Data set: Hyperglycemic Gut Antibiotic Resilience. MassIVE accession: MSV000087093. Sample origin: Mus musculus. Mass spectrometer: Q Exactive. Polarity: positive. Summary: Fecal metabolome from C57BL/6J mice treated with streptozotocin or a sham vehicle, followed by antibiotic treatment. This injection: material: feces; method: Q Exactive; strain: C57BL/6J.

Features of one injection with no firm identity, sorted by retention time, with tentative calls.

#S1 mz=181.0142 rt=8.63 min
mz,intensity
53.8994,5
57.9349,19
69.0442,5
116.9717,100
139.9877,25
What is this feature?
Reads as inorganic or metal-containing ion. (p = 0.80)

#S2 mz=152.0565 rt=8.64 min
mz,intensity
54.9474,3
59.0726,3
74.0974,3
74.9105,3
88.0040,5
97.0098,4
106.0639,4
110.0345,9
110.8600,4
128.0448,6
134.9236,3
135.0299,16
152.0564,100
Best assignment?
Neutral losses: NH3 to 135.0299. Ion formula C5H6N5O+; adduct and structure open. A better scan would help confirm this.

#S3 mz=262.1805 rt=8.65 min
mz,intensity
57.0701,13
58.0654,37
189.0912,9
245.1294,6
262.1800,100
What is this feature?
Assigned ions: 189.0912 C12H13O2+, 58.0654 C3H8N+, 57.0701 C4H9+. C16H24NO2+; most likely C16H23NO2 as [M+H]+. No structure assigned. (p = 0.71)

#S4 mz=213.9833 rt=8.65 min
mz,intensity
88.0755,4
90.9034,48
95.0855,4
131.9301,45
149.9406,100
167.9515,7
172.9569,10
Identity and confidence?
Reads as inorganic or metal-containing ion. (p = 0.80)

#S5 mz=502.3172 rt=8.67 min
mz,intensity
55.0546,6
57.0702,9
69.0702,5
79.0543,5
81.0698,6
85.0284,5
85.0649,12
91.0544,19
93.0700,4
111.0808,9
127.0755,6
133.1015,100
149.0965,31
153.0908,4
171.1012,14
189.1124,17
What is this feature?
Likely CCCc1ccc(C2OC(C(O)CO)C3OC(c4ccc(CCC)cc4)OC(CCC)C3O2)cc1 (C29H40O6, [M+NH4]+). Class: Benzene and substituted derivatives. (p = 0.79).
Structure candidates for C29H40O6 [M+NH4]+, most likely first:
- CCCc1ccc(C2OC(C(O)CO)C3OC(c4ccc(CCC)cc4)OC(CCC)C3O2)cc1 0.79
- not listed 0.21

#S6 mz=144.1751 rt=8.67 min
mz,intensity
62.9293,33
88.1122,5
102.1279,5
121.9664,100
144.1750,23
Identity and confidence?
Main product ions: 102.1279 C6H16N+, 88.1122 C5H14N+. Ion formula probably C9H22N+. Much of the strong signal is not assigned to this ion.

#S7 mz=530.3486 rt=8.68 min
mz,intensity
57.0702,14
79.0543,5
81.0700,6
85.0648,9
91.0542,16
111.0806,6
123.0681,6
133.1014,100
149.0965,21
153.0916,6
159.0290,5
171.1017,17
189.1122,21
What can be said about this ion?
Main product ions: 189.1122 C9H17O4+, 149.0965 C10H13O+, 133.1014 C10H13+. C31H48NO6+; most likely C31H44O6 as [M+NH4]+. No structure assigned. Class: Benzene and substituted derivatives. (p = 0.89)

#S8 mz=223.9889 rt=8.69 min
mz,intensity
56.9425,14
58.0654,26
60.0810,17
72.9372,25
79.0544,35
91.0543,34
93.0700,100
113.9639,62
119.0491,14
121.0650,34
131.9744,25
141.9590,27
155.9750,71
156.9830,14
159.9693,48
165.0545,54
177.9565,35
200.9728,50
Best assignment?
Reads as inorganic or metal-containing ion. (p = 0.80)
